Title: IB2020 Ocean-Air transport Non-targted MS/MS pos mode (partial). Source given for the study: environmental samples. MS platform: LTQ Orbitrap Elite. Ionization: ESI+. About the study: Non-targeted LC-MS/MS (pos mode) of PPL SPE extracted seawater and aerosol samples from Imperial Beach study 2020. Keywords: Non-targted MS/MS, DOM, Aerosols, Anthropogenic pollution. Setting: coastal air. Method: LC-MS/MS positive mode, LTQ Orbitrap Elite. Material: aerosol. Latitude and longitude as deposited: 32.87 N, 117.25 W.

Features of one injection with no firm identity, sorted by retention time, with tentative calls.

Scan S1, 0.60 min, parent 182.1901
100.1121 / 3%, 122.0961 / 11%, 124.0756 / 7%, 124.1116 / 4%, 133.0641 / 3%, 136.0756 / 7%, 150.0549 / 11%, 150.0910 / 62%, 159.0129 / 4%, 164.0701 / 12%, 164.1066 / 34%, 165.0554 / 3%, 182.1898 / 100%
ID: Tentative composition C12H24N+. The call may need more than this one scan.

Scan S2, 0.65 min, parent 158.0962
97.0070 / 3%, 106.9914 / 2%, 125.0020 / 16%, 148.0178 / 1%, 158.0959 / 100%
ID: Tentative composition C11H12N+. This ion alone may not settle the call.

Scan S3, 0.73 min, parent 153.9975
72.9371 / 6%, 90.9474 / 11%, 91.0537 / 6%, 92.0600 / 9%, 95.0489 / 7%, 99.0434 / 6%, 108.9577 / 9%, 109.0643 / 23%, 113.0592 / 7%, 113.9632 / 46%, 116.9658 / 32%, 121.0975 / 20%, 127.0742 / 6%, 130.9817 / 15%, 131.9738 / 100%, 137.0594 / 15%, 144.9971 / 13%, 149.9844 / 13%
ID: Reads as inorganic or metal-containing ion. This scan alone may not settle the call.

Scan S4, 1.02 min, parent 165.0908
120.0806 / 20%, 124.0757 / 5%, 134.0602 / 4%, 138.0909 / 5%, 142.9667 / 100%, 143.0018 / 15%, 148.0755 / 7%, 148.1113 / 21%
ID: Low-mass fragments fit 120.0806 C8H10N+. Commonly read as 120.0806 (phenylalanine immonium), though other structures fit. Formula: undetermined. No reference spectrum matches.

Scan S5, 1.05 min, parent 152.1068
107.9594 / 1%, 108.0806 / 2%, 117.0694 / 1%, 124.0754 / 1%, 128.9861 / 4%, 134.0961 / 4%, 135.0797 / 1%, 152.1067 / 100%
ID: C9H14NO+; most likely C9H13NO as [M+H]+. No structure assigned.
Ranked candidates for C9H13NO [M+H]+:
  0.17 Cathine, CC(N)C(O)c1ccccc1
  0.03 2-(2-methylanilino)ethanol, Cc1ccccc1NCCO
  0.80 not listed
Annotated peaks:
  108.0806 C7H10N+ loss of C2H4O
  117.0694 C9H9+ loss of H2O + NH3
  124.0754 C7H10NO+ loss of C2H4
  134.0961 C9H12N+ loss of H2O
  135.0797 C9H11O+ loss of NH3
  152.1067 C9H14NO+ precursor

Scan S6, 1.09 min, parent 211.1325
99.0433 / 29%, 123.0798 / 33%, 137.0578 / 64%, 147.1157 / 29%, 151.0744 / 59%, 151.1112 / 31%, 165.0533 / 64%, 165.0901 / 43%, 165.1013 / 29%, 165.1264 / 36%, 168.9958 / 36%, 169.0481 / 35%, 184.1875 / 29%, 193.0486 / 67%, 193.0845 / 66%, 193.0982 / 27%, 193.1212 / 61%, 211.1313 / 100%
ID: The ion is C12H19O3+.

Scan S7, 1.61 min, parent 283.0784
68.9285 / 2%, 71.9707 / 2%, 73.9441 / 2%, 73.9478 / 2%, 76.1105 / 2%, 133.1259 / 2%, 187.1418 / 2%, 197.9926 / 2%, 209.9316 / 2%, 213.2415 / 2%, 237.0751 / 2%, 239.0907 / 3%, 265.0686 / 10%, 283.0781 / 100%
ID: Tentative composition C11H16NaO7+. This scan alone may not settle the call.

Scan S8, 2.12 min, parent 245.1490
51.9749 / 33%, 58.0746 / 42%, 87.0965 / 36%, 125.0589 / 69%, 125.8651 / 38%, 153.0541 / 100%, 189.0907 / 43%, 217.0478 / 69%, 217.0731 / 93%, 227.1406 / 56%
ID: Tentative composition C11H21N2O4+.
